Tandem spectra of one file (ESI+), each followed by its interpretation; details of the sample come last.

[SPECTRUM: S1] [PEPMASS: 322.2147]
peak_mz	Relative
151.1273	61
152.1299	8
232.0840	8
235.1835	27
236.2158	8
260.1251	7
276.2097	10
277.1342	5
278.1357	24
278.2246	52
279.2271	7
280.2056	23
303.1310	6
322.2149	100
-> Precursor loses C2H2O to 280.2056, CO2 to 278.2246, CH2O2 to 276.2097, C3H2O3 to 236.2158. Candidate ion formulas, none certain: C15H33NO4P+ (score 0.38, explains 53%). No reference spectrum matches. Retention time: 2.8 min.

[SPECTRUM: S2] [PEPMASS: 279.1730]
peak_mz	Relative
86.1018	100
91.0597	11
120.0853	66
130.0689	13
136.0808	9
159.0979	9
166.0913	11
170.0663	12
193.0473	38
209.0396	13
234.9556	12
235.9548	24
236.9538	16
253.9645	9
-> Likely formula C15H22N2O3 ([M+H]+, ion C15H23N2O3+). Much of the strong signal is not assigned to this ion. Retention time: 3.2 min.

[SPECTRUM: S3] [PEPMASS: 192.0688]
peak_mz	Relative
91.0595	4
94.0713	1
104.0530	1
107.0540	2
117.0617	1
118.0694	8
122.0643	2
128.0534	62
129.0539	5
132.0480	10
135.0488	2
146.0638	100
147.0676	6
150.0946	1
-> [M+H]+ of C7H13NO3S; best candidate, uncertain: N-acetyl-dl-methionine, CSCCC(NC(C)=O)C(=O)O. Likely class: Carboxylic acids and derivatives. Retention time: 3.0 min.
Fragment ions: 146.0638 = C6H12NOS+; 132.0480 = C5H10NOS+; 128.0534 = C6H10NS+; 118.0694 = C5H12NS+; 91.0595 = C4H11S+
Candidates for C7H13NO3S [M+H]+, with the chance of each: 0.52 N-acetyl-dl-methionine, CSCCC(NC(C)=O)C(=O)O; 0.05 CC(=O)CNC(CCS)C(=O)O; 0.43 none of these

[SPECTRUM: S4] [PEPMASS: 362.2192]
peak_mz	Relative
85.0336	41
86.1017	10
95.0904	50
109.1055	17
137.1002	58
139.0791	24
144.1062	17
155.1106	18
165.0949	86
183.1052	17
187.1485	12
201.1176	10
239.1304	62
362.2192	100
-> Tentative composition C17H32NO7+. Much of the strong signal is not assigned to this ion. Retention time: 2.9 min.

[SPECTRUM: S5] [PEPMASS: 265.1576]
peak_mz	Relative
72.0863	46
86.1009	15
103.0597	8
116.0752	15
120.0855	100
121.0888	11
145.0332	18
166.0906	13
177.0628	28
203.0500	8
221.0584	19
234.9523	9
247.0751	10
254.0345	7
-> Likely formula C14H20N2O3 ([M+H]+, ion C14H21N2O3+). Much of the strong signal is not assigned to this ion. Retention time: 2.8 min.

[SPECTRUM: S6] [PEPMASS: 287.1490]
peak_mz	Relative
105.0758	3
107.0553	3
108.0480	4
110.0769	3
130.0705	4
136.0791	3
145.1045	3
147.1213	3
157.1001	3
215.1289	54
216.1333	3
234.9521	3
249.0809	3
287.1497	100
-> Likely formula C12H24O6 ([M+Na]+, ion C12H24NaO6+). Likely class: Carboxylic acids and derivatives. This scan alone may not settle the call. Retention time: 3.6 min.
Fragment ions: 287.1497 = C12H24NaO6+ precursor; 145.1045 = C11H13+
Candidates for C12H24O6 [M+Na]+, with the chance of each: 0.39 3-[2-[2-(2-propoxyethoxy)ethoxy]ethoxy]propanoic acid, CCCOCCOCCOCCOCCC(=O)O; 0.61 none of these

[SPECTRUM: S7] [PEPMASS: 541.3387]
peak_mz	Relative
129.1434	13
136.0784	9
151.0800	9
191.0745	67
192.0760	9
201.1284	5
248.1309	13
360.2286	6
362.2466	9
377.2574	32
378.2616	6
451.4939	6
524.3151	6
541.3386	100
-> Likely formula C30H44N4O5 ([M+H]+, ion C30H45N4O5+). Retention time: 3.3 min.
Fragment ions: 541.3386 = C30H45N4O5+ precursor; 524.3151 = C30H42N3O5+; 377.2574 = C20H33N4O3+; 362.2466 = C20H32N3O3+; 360.2286 = C20H30N3O3+; 248.1309 = C14H18NO3+; 201.1284 = C14H17O+; 136.0784 = C8H10NO+

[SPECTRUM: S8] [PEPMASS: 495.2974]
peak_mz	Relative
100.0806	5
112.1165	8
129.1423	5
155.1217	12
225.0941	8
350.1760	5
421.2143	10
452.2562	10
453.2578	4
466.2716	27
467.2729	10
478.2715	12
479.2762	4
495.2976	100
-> Likely formula C28H38N4O4 ([M+H]+, ion C28H39N4O4+). Likely class: Macrolactams. Retention time: 3.2 min.
Fragment ions: 495.2976 = C28H39N4O4+ precursor; 478.2715 = C28H36N3O4+; 466.2716 = C27H36N3O4+; 452.2562 = C26H34N3O4+; 421.2143 = C25H29N2O4+; 350.1760 = C22H24NO3+; 225.0941 = C15H13O2+
Candidates for C28H38N4O4 [M+H]+, with the chance of each: 0.17 O=C1CC2NCCCNCCCCN(CCCN1)C(=O)CCc1ccc(O)c(c1)Oc1ccc2cc1 (in silico); 0.83 none of these

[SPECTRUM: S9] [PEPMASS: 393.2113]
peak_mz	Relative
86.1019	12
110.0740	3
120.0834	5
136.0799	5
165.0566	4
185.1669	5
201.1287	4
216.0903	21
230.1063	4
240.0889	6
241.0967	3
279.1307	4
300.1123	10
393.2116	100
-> Tentative composition C17H30N4NaO5+. The call may need more than this one scan. Retention time: 3.2 min.
Fragment ions: 393.2116 = C17H30N4NaO5+ precursor; 241.0967 = C9H13N4O4+; 230.1063 = C10H16NO5+; 216.0903 = C9H14NO5+; 185.1669 = C10H21N2O+; 165.0566 = C9H9O3+; 120.0834 = C8H10N+
Candidates for C17H30N4O5 [M+Na]+, with the chance of each: 0.10 CC(C)C(N)C(=O)NCC(=O)N1CCCC1C(=O)NC(C(=O)O)C(C)C (in silico); 0.90 none of these

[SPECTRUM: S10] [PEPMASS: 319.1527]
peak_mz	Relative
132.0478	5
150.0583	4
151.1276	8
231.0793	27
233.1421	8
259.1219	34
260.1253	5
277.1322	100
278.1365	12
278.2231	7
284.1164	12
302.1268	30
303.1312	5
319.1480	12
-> Tentative composition C14H19N6O3+. This scan alone may not settle the call. Retention time: 2.8 min.
Fragment ions: 302.1268 = C14H16N5O3+; 284.1164 = C14H14N5O2+; 277.1322 = C13H17N4O3+; 259.1219 = C13H15N4O2+; 233.1421 = C12H17N4O+; 231.0793 = C12H11N2O3+; 150.0583 = C8H8NO2+

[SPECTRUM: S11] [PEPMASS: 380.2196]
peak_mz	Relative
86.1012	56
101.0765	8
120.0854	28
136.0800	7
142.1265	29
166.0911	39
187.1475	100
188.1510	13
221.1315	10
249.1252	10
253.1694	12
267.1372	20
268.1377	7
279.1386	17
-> Likely formula C19H29N3O5 ([M+H]+, ion C19H30N3O5+). Retention time: 3.5 min.

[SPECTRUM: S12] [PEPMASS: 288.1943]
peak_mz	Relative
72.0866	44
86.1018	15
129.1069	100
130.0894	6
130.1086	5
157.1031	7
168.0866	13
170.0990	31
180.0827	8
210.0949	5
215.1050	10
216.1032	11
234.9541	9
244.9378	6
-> Likely formula C13H25N3O4 ([M+H]+, ion C13H26N3O4+). Much of the strong signal is not assigned to this ion. Retention time: 2.9 min.

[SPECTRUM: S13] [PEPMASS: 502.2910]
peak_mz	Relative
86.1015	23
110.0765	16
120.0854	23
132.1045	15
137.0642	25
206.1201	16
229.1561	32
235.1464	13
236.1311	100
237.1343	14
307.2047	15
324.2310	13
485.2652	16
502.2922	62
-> Likely formula C27H39N3O6 ([M+H]+, ion C27H40N3O6+). Retention time: 3.6 min.
Fragment ions: 502.2922 = C27H40N3O6+ precursor; 485.2652 = C27H37N2O6+; 324.2310 = C17H30N3O3+; 307.2047 = C17H27N2O3+; 236.1311 = C13H18NO3+; 235.1464 = C13H19N2O2+; 229.1561 = C11H21N2O3+; 206.1201 = C12H16NO2+; 132.1045 = C6H14NO2+
Candidates for C27H39N3O6 [M+H]+, with the chance of each: 0.07 COc1cc(CCC(=O)NCCCCNCCCNC(=O)CCc2ccc(O)c(OC)c2)ccc1O (in silico); 0.04 COc1cc(CCC(=O)NCCCCN(CCCN)C(=O)CCc2ccc(O)c(OC)c2)ccc1O (in silico); 0.03 COc1ccc(CCC(=O)NCCCCNCCCNC(=O)CCc2ccc(OC)c(O)c2)cc1O (in silico); 0.86 none of these

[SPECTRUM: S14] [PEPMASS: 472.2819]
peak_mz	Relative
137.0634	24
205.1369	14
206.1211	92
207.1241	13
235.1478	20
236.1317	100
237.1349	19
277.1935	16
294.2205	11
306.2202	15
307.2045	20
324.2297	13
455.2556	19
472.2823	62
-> Tentative composition C26H38N3O5+. Retention time: 3.5 min.
Fragment ions: 472.2823 = C26H38N3O5+ precursor; 455.2556 = C26H35N2O5+; 324.2297 = C17H30N3O3+; 307.2045 = C17H27N2O3+; 306.2202 = C17H28N3O2+; 294.2205 = C16H28N3O2+; 277.1935 = C16H25N2O2+; 236.1317 = C13H18NO3+; 235.1478 = C13H19N2O2+; 206.1211 = C12H16NO2+; 205.1369 = C12H17N2O+
Candidates for C26H37N3O5 [M+H]+, with the chance of each: 0.07 COc1cc(CCC(=O)NCCCN(CCCCN)C(=O)CCc2ccc(O)cc2)ccc1O (in silico); 0.03 COc1cc(CCC(=O)NCCCCNCCCNC(=O)CCc2ccc(O)cc2)ccc1O (in silico); 0.90 none of these

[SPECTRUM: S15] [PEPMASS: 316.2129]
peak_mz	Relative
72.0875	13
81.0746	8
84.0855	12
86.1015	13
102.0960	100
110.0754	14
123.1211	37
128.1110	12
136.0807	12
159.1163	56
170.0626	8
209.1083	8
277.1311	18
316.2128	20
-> The ion is C16H30NO5+. This scan alone may not settle the call. Much of the strong signal is not assigned to this ion. Retention time: 2.9 min.

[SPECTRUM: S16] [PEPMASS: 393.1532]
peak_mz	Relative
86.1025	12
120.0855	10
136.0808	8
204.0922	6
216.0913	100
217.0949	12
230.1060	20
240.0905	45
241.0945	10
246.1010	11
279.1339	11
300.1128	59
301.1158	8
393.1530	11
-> [M+H]+ of C16H20N6O6; best candidate, uncertain: COC(=O)NC(C(=O)OC)C(O)Cc1c(C)nc2n(C)c3nc[nH]c3c(=O)n12. Retention time: 3.1 min.
Fragment ions: 393.1530 = C16H21N6O6+ precursor; 300.1128 = C14H14N5O3+
Candidates for C16H20N6O6 [M+H]+, with the chance of each: 0.63 COC(=O)NC(C(=O)OC)C(O)Cc1c(C)nc2n(C)c3nc[nH]c3c(=O)n12; 0.03 COC(=O)NC(CC(O)c1c(C)nc2n(C)c3nc[nH]c3c(=O)n12)C(=O)OC (in silico); 0.34 none of these

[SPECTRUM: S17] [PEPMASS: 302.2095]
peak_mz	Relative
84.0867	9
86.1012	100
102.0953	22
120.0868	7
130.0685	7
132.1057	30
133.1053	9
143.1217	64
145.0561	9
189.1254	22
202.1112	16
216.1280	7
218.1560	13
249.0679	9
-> Tentative composition C14H28N3O4+. Much of the strong signal is not assigned to this ion. Retention time: 3.3 min.

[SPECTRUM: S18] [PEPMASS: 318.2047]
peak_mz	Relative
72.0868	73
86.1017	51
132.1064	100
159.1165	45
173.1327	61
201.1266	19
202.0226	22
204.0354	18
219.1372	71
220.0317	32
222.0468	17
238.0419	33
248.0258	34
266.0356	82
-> Tentative composition C14H28N3O5+. The call may need more than this one scan. Much of the strong signal is not assigned to this ion. Retention time: 3.1 min.

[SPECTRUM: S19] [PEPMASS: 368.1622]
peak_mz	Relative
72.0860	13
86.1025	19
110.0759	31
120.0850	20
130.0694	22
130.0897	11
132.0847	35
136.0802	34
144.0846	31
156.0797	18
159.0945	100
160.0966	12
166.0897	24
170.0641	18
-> Tentatively Tryptophyltyrosine, NC(Cc1c[nH]c2ccccc12)C(=O)NC(Cc1ccc(O)cc1)C(=O)O or a related isomer (C20H21N3O4, [M+H]+). Much of the strong signal is not assigned to this ion. Retention time: 3.2 min.

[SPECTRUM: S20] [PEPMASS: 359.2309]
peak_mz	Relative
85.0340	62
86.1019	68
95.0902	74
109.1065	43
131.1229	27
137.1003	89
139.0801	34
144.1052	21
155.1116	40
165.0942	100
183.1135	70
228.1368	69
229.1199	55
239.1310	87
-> The ion is C16H31N4O5+. This scan alone may not settle the call. Much of the strong signal is not assigned to this ion. Retention time: 3.0 min.

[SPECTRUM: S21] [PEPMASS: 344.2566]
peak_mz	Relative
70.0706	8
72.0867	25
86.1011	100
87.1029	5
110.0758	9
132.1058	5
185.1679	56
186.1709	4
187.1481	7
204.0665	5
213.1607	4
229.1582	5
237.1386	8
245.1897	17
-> Likely formula C17H33N3O4 ([M+H]+, ion C17H34N3O4+). Much of the strong signal is not assigned to this ion. Retention time: 3.4 min.

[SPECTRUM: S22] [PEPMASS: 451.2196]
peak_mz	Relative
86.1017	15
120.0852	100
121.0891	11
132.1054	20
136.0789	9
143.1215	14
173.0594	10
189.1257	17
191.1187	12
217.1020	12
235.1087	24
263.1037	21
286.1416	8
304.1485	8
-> Likely formula C21H30N4O7 ([M+H]+, ion C21H31N4O7+). Retention time: 3.4 min.

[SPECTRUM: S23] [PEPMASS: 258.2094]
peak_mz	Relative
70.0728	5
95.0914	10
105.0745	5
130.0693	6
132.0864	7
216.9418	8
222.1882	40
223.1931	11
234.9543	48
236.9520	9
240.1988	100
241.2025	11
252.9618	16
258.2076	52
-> Likely formula C14H27NO3 ([M+H]+, ion C14H28NO3+). Retention time: 3.3 min.
Fragment ions: 258.2076 = C14H28NO3+ precursor; 240.1988 = C14H26NO2+; 222.1882 = C14H24NO+
Candidates for C14H27NO3 [M+H]+, with the chance of each: 0.12 CC1NC(CCCCCCCC(=O)O)CCC1O; 0.88 none of these

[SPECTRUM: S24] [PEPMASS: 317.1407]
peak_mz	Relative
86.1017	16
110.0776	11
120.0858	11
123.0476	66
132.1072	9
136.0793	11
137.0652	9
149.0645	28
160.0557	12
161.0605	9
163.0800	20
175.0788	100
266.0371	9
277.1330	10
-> The ion is C18H21O5+. This scan alone may not settle the call. Much of the strong signal is not assigned to this ion. Retention time: 3.1 min.

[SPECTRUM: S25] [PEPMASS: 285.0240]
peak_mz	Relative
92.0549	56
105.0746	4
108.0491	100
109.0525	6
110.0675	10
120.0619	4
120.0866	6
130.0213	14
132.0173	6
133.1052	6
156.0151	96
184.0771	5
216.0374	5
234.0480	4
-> Likely Sulfachloropyridazine, Nc1ccc(S(=O)(=O)Nc2ccc(Cl)nn2)cc1 (C10H9ClN4O2S, [M+H]+). Much of the strong signal is not assigned to this ion. Retention time: 3.4 min.

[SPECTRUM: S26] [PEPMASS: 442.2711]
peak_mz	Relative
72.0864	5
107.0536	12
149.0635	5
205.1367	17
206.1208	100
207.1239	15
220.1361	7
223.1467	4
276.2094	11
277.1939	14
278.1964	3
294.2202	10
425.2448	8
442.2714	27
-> Likely formula C25H35N3O4 ([M+H]+, ion C25H36N3O4+). Likely class: Phenols. Retention time: 3.4 min.
Fragment ions: 442.2714 = C25H36N3O4+ precursor; 425.2448 = C25H33N2O4+; 294.2202 = C16H28N3O2+; 277.1939 = C16H25N2O2+; 276.2094 = C16H26N3O+; 223.1467 = C12H19N2O2+; 220.1361 = C13H18NO2+; 206.1208 = C12H16NO2+; 205.1367 = C12H17N2O+
Candidates for C25H35N3O4 [M+H]+, with the chance of each: 0.11 NCCCCN(CCCNC(=O)CCc1ccc(O)cc1)C(=O)CCc1ccc(O)cc1 (in silico); 0.05 O=C(CCc1ccc(O)cc1)NCCCCNCCCNC(=O)CCc1ccc(O)cc1 (in silico); 0.84 none of these

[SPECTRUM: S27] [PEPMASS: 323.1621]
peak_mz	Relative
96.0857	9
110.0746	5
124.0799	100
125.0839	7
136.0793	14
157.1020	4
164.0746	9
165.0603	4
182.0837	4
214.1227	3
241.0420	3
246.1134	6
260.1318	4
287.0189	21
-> Tentative composition C16H23N2O5+. The call may need more than this one scan. Much of the strong signal is not assigned to this ion. Retention time: 3.2 min.

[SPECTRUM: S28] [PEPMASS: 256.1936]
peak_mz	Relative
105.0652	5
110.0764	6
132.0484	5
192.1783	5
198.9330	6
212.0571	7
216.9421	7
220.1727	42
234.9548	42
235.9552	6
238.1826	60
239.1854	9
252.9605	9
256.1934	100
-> Likely formula C14H25NO3 ([M+H]+, ion C14H26NO3+). This scan alone may not settle the call. Retention time: 3.0 min.
Fragment ions: 256.1934 = C14H26NO3+ precursor; 238.1826 = C14H24NO2+; 220.1727 = C14H22NO+; 192.1783 = C13H22N+

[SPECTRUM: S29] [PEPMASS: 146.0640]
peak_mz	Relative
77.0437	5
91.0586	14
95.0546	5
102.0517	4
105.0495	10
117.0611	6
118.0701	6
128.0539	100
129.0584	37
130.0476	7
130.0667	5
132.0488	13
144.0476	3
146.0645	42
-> Likely formula C6H11NOS ([M+H]+, ion C6H12NOS+). This scan alone may not settle the call. Retention time: 3.0 min.
Fragment ions: 146.0645 = C6H12NOS+ precursor; 132.0488 = C5H10NOS+; 128.0539 = C6H10NS+; 118.0701 = C5H12NS+; 91.0586 = C4H11S+; 77.0437 = C3H9S+

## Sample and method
Organism or sample type: Mus musculus
MS platform: impact
Run details: material: feces; infection phase: post; time: day 10 post-infection; treatment: uninfected control; extract: 50% methanol; latitude and longitude as deposited: 32.84 N, 117.26 W; method: LC-MS C18 positive ESI, maXis Impact; health: healthy
Repository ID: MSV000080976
